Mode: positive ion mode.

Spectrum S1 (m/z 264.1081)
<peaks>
- 134.0811:3
- 144.0656:100 C6H10NO3+
- 190.0712:14 C7H12NO5+ (C3H6O2 lost)
- 218.0814:2
- 218.1173:3
- 236.0906:3
- 246.1121:6
- 246.1489:3
- 247.1079:2
</peaks>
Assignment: Likely formula C10H17NO7 ([M+H]+, ion C10H18NO7+). Confidence 0.78. Eluted at 73 s.
Candidates for C10H17NO7 [M+H]+, with the chance of each: CC(O)C(NC(CCCC(=O)O)C(=O)O)C(=O)O 0.10; 2-acetamido-5-(2,3-dihydroxypropoxy)-5-oxopentanoic acid, CC(=O)NC(CCC(=O)OCC(O)CO)C(=O)O 0.08; something else 0.82

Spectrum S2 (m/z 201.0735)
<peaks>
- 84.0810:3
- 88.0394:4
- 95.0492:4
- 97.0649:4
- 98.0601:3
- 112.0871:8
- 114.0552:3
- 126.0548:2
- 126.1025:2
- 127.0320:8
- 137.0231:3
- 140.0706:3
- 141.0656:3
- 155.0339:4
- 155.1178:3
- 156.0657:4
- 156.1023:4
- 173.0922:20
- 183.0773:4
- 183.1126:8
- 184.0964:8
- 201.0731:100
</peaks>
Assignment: Low-mass fragments fit 156.0657 C7H10NO3+, 155.0339 C7H7O4+, 141.0656 C6H9N2O2+, 126.0548 C6H8NO2+, 98.0601 C5H8NO+. No confident formula. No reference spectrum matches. Eluted at 56 s.

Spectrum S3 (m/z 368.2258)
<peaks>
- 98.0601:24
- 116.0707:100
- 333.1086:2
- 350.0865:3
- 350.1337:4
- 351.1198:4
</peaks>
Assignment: Candidate ion formulas, none certain: C20H34NO3S+, score 0.63. Top candidate: [M+H]+ of C20H33NO3S. If C20H34NO3S+: assigned ions: 116.0707 C5H10NO2+, 98.0601 C5H8NO+. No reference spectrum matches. Eluted at 74 s.

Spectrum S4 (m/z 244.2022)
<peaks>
- 83.0856:3
- 100.0757:3
- 100.1121:90 C6H14N+
- 111.0440:2
- 117.1386:5 C6H17N2+
- 128.0706:5 C6H10NO2+
- 209.1649:29 C12H21N2O+ (H2O + NH3 lost)
- 227.1755:22 C12H23N2O2+ (NH3 lost)
- 244.2020:100 precursor
</peaks>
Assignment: Tentatively N'-(6-aminohexyl)hexanediamide, NCCCCCCNC(=O)CCCCC(N)=O (C12H25N3O2, [M+H]+). Confidence 0.52. Eluted at 71 s.
Candidates for C12H25N3O2 [M+H]+, with the chance of each: N'-(6-aminohexyl)hexanediamide, NCCCCCCNC(=O)CCCCC(N)=O 0.52; something else 0.48

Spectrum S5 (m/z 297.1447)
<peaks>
- 110.0602:2 C6H8NO+
- 124.0760:3 C7H10NO+
- 162.0915:3 C10H12NO+
- 190.0865:2 C11H12NO2+
- 205.0978:2 C11H13N2O2+ (C3H8O3 lost)
- 206.0810:2 C11H12NO3+ (C3H9NO2 lost)
- 207.1132:2 C11H15N2O2+ (C3H6O3 lost)
- 223.1074:2 C11H15N2O3+ (C3H6O2 lost)
- 233.0941:3
- 233.1295:3 C13H17N2O2+ (CH2O2 + H2O lost)
- 234.0745:3
- 235.1089:3
- 251.1039:6
- 251.1395:4 C13H19N2O3+ (CH2O2 lost)
- 253.1190:2 C12H17N2O4+ (C2H4O lost)
- 261.0876:4
- 261.1231:10 C14H17N2O3+ (2 H2O lost)
- 265.1553:3
- 279.0977:16
- 279.1342:15 C14H19N2O4+ (H2O lost)
- 280.0822:3
- 297.1457:100 precursor
</peaks>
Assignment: Ion formula C14H21N2O5+; adduct and structure open. This ion alone may not settle the call. Confidence 0.92. Eluted at 87 s.

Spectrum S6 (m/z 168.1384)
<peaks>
- 84.0810:100 C5H10N+ (C5H8O lost)
- 150.0552:2
- 150.0914:2
- 168.1384:63 precursor
</peaks>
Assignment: Likely formula C10H17NO ([M+H]+, ion C10H18NO+). Confidence 0.73. Eluted at 84 s.
Candidates for C10H17NO [M+H]+, with the chance of each: 3-methyl-N-pent-4-ynylbutanamide, C#CCCCNC(=O)CC(C)C 0.05; N-pent-4-ynylpentanamide, C#CCCCNC(=O)CCCC 0.05; something else 0.90

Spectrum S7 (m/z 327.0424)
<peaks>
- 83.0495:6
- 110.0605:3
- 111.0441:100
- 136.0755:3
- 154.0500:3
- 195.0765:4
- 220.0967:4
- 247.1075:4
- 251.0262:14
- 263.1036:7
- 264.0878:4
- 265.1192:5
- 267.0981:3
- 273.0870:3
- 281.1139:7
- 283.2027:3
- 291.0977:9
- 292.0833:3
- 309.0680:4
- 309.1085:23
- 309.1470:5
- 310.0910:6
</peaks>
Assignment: Low-mass fragments fit 111.0441 C6H7O2+, 83.0495 C5H7O+. No confident formula. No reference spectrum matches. Eluted at 57 s.

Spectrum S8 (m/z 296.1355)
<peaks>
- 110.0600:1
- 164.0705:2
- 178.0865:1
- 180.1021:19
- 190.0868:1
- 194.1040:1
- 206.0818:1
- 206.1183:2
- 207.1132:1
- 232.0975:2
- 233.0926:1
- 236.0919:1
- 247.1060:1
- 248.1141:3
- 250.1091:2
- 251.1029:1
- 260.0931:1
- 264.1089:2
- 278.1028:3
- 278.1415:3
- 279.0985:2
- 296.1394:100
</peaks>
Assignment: Losses from the precursor: CH4O to 264.1089. No confident formula. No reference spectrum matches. Eluted at 65 s.

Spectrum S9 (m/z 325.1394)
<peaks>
- 154.0498:3 C7H8NO3+
- 190.0867:4 C11H12NO2+
- 192.1013:3 C11H14NO2+
- 193.0977:3 C10H13N2O2+
- 261.0862:4
- 261.1227:6 C14H17N2O3+ (CH2O2 + H2O lost)
- 263.1035:7 C13H15N2O4+ (C2H6O2 lost)
- 263.1388:5 C14H19N2O3+ (CH2O3 lost)
- 264.0869:4 C13H14NO5+ (C2H7NO lost)
- 265.1193:3 C13H17N2O4+ (C2H4O2 lost)
- 279.1005:8
- 279.1300:7
- 280.0807:3
- 281.1135:7 C13H17N2O5+ (C2H4O lost)
- 289.0813:4
- 289.1175:10 C15H17N2O4+ (2 H2O lost)
- 290.1024:3 C15H16NO5+ (H2O + NH3 lost)
- 307.0918:18
- 307.1291:24 C15H19N2O5+ (H2O lost)
- 307.1666:3
- 308.1165:8
- 325.1405:100 precursor
</peaks>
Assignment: Likely formula C15H20N2O6 ([M+H]+, ion C15H21N2O6+). Confidence 0.73. Eluted at 92 s.

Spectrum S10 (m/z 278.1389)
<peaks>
- 83.0494:1 C5H7O+
- 85.0286:1 C4H5O2+
- 99.0442:1 C5H7O2+
- 138.0550:2 C7H8NO2+
- 139.0586:1
- 144.0654:2 C6H10NO3+
- 179.0695:1 C10H11O3+ (C5H9NO lost)
- 188.1066:1 C12H14NO+ (C3H6O3 lost)
- 216.1387:1 C14H18NO+ (CH2O3 lost)
- 217.1340:1
- 218.1181:1 C13H16NO2+ (C2H4O2 lost)
- 225.0752:1
- 232.0970:1 C13H14NO3+ (C2H6O lost)
- 232.1340:2 C14H18NO2+ (CH2O2 lost)
- 243.0497:1
- 243.0860:1
- 250.1069:2 C13H16NO4+ (C2H4 lost)
- 260.1047:2 C15H16O4+•
- 260.1294:4
- 261.0869:1
- 261.1263:2
- 278.1396:100 precursor
</peaks>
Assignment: Likely formula C15H19NO4 ([M+H]+, ion C15H20NO4+). Confidence 0.79. Eluted at 84 s.

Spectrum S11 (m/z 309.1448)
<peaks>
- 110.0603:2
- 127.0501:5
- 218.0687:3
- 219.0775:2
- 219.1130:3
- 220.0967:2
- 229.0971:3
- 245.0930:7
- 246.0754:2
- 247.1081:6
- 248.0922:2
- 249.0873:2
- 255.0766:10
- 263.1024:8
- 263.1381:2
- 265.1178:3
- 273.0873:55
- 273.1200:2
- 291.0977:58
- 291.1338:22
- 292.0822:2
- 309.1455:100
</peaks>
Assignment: Ion formula C15H21N2O5+; adduct and structure open. This scan alone may not settle the call. Eluted at 87 s.

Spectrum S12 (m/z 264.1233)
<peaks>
- 83.0495:1 C5H7O+
- 111.0441:1 C6H7O2+
- 128.0705:1 C6H10NO2+
- 129.0545:1 C6H9O3+
- 134.0810:1 C5H12NO3+
- 144.0656:18 C6H10NO3+
- 151.1173:1
- 190.0709:2
- 200.1070:1 C13H14NO+ (CH2O2 + H2O lost)
- 202.1227:1 C13H16NO+ (CH2O3 lost)
- 204.1013:1 C12H14NO2+ (C2H4O2 lost)
- 218.0817:1 C12H12NO3+ (C2H6O lost)
- 218.1172:3 C13H16NO2+ (CH2O2 lost)
- 220.1304:1
- 228.1021:1 C14H14NO2+ (2 H2O lost)
- 232.1178:1
- 236.0906:1
- 236.1647:1
- 246.1115:3
- 246.1497:2
- 247.1091:1
- 264.1235:100 precursor
</peaks>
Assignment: Likely formula C14H17NO4 ([M+H]+, ion C14H18NO4+). Confidence 0.74. Eluted at 69 s.
Candidates for C14H17NO4 [M+H]+, with the chance of each: 2-morpholin-4-yl-4-oxo-4-phenylbutanoic acid, O=C(CC(C(=O)O)N1CCOCC1)c1ccccc1 0.30; something else 0.70

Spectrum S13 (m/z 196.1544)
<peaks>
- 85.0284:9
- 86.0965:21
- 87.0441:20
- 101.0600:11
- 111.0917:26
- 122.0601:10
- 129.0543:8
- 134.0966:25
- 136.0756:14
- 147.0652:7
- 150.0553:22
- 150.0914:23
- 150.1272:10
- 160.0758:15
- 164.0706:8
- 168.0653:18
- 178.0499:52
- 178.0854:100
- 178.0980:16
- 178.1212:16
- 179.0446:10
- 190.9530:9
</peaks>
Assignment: Tentative composition C8H22NO4+. The call may need more than this one scan. Eluted at 63 s.

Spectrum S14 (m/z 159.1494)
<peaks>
- 83.0857:10 C6H11+ (C2H8N2O lost)
- 100.1121:100 C6H14N+ (piece *CCCCCCN)
- 117.1386:7 C6H17N2+ (C2H2O lost)
- 125.0026:3
- 142.1227:45 C8H16NO+ (NH3 lost)
- 159.1493:100 precursor
</peaks>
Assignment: Likely N-(6-aminohexyl)acetamide, CC(=O)NCCCCCCN (C8H18N2O, [M+H]+). Confidence 0.74. Eluted at 56 s.
Candidates for C8H18N2O [M+H]+, with the chance of each: N-(6-aminohexyl)acetamide, CC(=O)NCCCCCCN 0.74; something else 0.26

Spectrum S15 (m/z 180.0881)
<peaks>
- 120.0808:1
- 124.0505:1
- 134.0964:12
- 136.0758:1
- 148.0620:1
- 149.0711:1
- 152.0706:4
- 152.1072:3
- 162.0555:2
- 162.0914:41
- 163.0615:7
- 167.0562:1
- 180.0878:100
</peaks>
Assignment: Tentative composition C7H10N5O+. This scan alone may not settle the call. Eluted at 89 s.

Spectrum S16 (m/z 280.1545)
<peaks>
- 150.0909:1 C9H12NO+
- 162.0919:2 C10H12NO+
- 176.1070:1 C11H14NO+
- 178.0858:1 C10H12NO2+
- 190.0859:1 C11H12NO2+ (C4H10O2 lost)
- 192.1013:1 C11H14NO2+ (C4H8O2 lost)
- 194.0813:1 C10H12NO3+ (C5H10O lost)
- 202.0866:1 C12H12NO2+ (C3H10O2 lost)
- 216.1024:2 C13H14NO2+ (C2H8O2 lost)
- 218.1182:1 C13H16NO2+ (C2H6O2 lost)
- 220.0970:1 C12H14NO3+ (C3H8O lost)
- 220.1332:1 C13H18NO2+ (C2H4O2 lost)
- 234.1128:1 C13H16NO3+ (C2H6O lost)
- 234.1492:1 C14H20NO2+ (CH2O2 lost)
- 244.0954:2
- 244.1342:1 C15H18NO2+ (2 H2O lost)
- 248.1126:1
- 262.0721:2
- 262.1060:6
- 262.1437:2 C15H20NO3+ (H2O lost)
- 263.1003:1
- 280.1551:100 precursor
</peaks>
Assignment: Tentative composition C15H22NO4+. Confidence 0.80. Eluted at 71 s.

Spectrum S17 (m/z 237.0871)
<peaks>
- 138.0551:2
- 146.0600:2 C9H8NO+ (C2H5NO3 lost)
- 148.0755:1
- 163.0855:3
- 165.1024:2 C9H13N2O+ (C2O3 lost)
- 173.0712:2 C10H9N2O+ (CH2O2 + H2O lost)
- 175.0866:3 C10H11N2O+ (CH2O3 lost)
- 175.1232:2
- 177.1006:2
- 191.0815:5 C10H11N2O2+ (CH2O2 lost)
- 191.1180:2
- 192.0655:9 C10H10NO3+ (CH3NO lost)
- 192.1018:2
- 193.0967:3 C10H13N2O2+ (CO2 lost)
- 193.1343:2
- 201.0658:28 C11H9N2O2+ (2 H2O lost)
- 209.0919:3 C10H13N2O3+ (CO lost)
- 219.0769:41 C11H11N2O3+ (H2O lost)
- 219.1121:23
- 220.0605:4 C11H10NO4+ (NH3 lost)
- 220.0958:3
- 237.0869:100 precursor
</peaks>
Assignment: Likely formula C11H12N2O4 ([M+H]+, ion C11H13N2O4+). Confidence 0.79. Eluted at 72 s.

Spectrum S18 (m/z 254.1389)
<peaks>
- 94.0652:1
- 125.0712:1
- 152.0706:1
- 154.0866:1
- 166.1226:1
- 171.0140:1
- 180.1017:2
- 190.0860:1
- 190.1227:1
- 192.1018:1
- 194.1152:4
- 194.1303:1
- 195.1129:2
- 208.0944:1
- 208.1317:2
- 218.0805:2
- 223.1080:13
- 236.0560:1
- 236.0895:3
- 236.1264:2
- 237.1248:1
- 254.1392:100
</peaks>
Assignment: Ion formula C13H20NO4+; adduct and structure open. This ion alone may not settle the call. Eluted at 59 s.

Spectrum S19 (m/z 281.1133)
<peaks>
- 110.0601:3 C6H8NO+
- 122.0711:3
- 123.0799:2
- 154.0499:3 C7H8NO3+
- 174.0915:3 C11H12NO+
- 176.0708:2 C10H10NO2+
- 191.1178:4 C11H15N2O+ (C2H2O4 lost)
- 217.0971:4 C12H13N2O2+ (CH2O2 + H2O lost)
- 218.0814:3 C12H12NO3+ (CH5NO2 lost)
- 219.1129:7 C12H15N2O2+ (CH2O3 lost)
- 220.0970:4 C12H14NO3+ (CH3NO2 lost)
- 235.1087:10 C12H15N2O3+ (CH2O2 lost)
- 236.0925:3 C12H14NO4+ (CH3NO lost)
- 237.1240:3 C12H17N2O3+ (CO2 lost)
- 245.0078:3
- 245.0928:8 C13H13N2O3+ (2 H2O lost)
- 245.1286:26
- 263.0663:3
- 263.1027:35 C13H15N2O4+ (H2O lost)
- 263.1391:33
- 264.0878:5 C13H14NO5+ (NH3 lost)
- 281.1139:100 precursor
</peaks>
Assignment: Ion formula C13H17N2O5+; adduct and structure open. This scan alone may not settle the call. Confidence 0.93. Eluted at 95 s.

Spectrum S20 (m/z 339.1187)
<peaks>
- 110.0602:6 C6H8NO+
- 202.1298:6
- 204.1017:6 C12H14NO2+
- 230.0821:6 C13H12NO3+
- 232.0965:11 C13H14NO3+
- 234.0755:6 C12H12NO4+
- 247.1070:6 C13H15N2O3+ (C2H4O4 lost)
- 249.1229:6 C13H17N2O3+ (C2H2O4 lost)
- 259.1066:6
- 275.0998:14 C11H17NO7+•
- 277.1199:9
- 279.0982:7 C13H15N2O5+ (C2H4O2 lost)
- 293.1132:19 C14H17N2O5+ (CH2O2 lost)
- 294.0976:6 C14H16NO6+ (CH3NO lost)
- 303.0965:14
- 303.1326:6
- 304.0829:7
- 321.0706:7
- 321.1078:58 C15H17N2O6+ (H2O lost)
- 321.1452:23
- 322.0944:10
- 339.1180:100 precursor
</peaks>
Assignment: Likely formula C15H18N2O7 ([M+H]+, ion C15H19N2O7+). Confidence 0.86. Eluted at 94 s.

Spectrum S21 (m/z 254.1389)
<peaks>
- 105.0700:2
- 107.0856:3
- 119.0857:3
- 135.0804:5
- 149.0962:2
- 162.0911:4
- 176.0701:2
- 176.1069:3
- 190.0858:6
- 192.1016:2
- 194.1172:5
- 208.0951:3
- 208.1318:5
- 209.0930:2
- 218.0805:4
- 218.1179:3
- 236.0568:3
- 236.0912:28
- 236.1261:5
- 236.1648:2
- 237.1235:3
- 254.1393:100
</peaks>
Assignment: Tentative composition C13H20NO4+. Eluted at 81 s.

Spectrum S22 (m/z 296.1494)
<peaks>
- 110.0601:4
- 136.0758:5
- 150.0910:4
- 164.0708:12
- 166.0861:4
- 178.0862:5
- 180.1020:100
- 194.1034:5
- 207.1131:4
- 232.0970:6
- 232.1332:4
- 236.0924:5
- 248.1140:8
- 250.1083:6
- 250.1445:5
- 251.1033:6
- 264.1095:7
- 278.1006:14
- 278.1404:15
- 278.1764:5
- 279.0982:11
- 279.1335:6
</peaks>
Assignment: Candidate ion formulas, none certain: C15H22NO5+, score 0.90. Top candidate: [M+H]+ of C15H21NO5. If C15H22NO5+: assigned ions: 250.1445 C14H20NO3+, 250.1083 C13H16NO4+, 236.0924 C12H14NO4+, 232.1332 C14H18NO2+, 232.0970 C13H14NO3+, 180.1020 C10H14NO2+, 178.0862 C10H12NO2+, 166.0861 C9H12NO2+, 164.0708 C9H10NO2+, 150.0910 C9H12NO+, 136.0758 C8H10NO+, 110.0601 C6H8NO+. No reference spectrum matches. Eluted at 67 s.

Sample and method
Source given for the study: environmental samples
Acquired on: Q Exactive
Study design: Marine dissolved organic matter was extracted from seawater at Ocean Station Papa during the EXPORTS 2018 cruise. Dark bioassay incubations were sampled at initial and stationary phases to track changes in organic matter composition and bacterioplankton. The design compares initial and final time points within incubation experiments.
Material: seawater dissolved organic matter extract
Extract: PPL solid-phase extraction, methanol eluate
Setting: dark incubation experiment
Project: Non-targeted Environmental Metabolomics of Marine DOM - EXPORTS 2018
